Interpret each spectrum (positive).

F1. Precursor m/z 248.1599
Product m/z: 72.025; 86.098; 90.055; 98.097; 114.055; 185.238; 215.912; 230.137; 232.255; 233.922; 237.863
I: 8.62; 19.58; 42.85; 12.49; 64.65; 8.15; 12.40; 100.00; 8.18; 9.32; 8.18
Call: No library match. No confident formula. Fragments with one fitting formula: 114.055 C5H8NO2+, 98.097 C6H12N+, 90.055 C3H8NO2+. Retention time: 2.8 min. CE 30.

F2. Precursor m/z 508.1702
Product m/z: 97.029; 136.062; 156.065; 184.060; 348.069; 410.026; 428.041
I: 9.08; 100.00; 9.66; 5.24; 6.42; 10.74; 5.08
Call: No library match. No confident formula. Fragments with one fitting formula: 136.062 C5H6N5+, 97.029 C5H5O2+. Possible markers: 136.062 (protonated adenine). The spectrum may be mixed. Retention time: 2.7 min. CE 30.

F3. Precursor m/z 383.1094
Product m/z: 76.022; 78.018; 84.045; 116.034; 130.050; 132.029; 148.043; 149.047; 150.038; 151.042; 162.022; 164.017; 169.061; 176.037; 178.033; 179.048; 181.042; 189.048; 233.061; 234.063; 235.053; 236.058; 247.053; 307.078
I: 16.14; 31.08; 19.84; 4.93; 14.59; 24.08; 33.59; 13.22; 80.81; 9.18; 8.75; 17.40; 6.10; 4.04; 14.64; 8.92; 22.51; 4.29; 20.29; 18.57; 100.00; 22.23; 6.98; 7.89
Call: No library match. No confident formula. Fragments with one fitting formula: 130.050 C5H8NO3+, 84.045 C4H6NO+. Possible markers: 84.045 (glutamate or glutamine fragment). Retention time: 2.7 min. CE 30.

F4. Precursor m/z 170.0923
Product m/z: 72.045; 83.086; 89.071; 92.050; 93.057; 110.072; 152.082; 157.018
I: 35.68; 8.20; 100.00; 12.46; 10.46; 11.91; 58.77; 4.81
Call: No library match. Formula candidates: C7H12N3O2+ (76% of fragment height). The first would be C7H11N3O2 as [M+H]+. Under C7H12N3O2+: fragments: 152.082 C7H10N3O+, 110.072 C5H8N3+, 92.050 C6H6N+, 89.071 C3H9N2O+, 83.086 C6H11+, 72.045 C3H6NO+. Neutral losses: H2O to 152.082, C2H4O2 to 110.072. Retention time: 2.8 min. CE 30.

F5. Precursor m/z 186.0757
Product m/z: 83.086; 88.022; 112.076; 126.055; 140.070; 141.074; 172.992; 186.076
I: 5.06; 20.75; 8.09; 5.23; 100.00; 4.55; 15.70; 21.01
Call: Tentative composition C8H12NO4+. May be an in-source fragment. Retention time: 2.9 min. CE 30.

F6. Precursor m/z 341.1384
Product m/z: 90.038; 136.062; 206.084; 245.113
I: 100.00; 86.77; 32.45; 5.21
ann: C3H8NS+; C5H6N5+; -; -
Call: [M+H]+ of C13H20N6O3S; best candidate, uncertain: S-Adenosyl-3-thiopropylamine, NCCCSCC1OC(n2cnc3c(N)ncnc32)C(O)C1O. Retention time: 2.7 min. CE 30.
Ranked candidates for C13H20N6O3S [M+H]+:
- S-Adenosyl-3-thiopropylamine, NCCCSCC1OC(n2cnc3c(N)ncnc32)C(O)C1O (0.64)
- something else (0.36)

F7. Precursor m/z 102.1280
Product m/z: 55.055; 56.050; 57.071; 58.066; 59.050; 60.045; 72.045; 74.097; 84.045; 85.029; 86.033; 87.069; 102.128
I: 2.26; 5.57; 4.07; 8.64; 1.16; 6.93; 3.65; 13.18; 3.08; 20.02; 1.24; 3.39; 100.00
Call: Ion C6H16N+, likely [M+H]+ of C6H15N; structure open. Retention time: 2.9 min. CE 30.

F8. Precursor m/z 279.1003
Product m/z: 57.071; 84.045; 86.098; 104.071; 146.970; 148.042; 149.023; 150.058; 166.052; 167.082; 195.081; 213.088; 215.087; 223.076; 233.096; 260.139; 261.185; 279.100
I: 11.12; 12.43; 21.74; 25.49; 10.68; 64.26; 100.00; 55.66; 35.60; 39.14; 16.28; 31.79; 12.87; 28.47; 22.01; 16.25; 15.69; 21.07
ann: C4H9+; C4H6NO+; C5H12N+; C4H10NO2+; -; C5H10NO2S+; C8H5O3+; C5H12NO2S+; -; C8H11N2O2+; C6H15N2O3S+; C9H13N2O4+; -; C7H15N2O4S+; C9H17N2O3S+; -; -; C10H19N2O5S+ (precursor)
Call: Tentatively gamma-Glutamylmethionine, CSCCC(NC(=O)CCC(N)C(=O)O)C(=O)O or a related isomer (C10H18N2O5S, [M+H]+). The call may need more than this one scan. Retention time: 2.8 min. CE 30.
Ranked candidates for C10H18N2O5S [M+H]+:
- gamma-Glutamylmethionine, CSCCC(NC(=O)CCC(N)C(=O)O)C(=O)O (0.38)
- something else (0.62)

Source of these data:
Source: Homo sapiens
Instrument: Agilent 6545 QTOF
Preparation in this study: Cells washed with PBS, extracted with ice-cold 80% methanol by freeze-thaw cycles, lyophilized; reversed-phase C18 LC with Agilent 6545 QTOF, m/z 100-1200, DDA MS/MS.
Genotype: control (empty vector)
Extract: 80% methanol
Strain: MDA-MB-231
Material: breast cancer cells
Sample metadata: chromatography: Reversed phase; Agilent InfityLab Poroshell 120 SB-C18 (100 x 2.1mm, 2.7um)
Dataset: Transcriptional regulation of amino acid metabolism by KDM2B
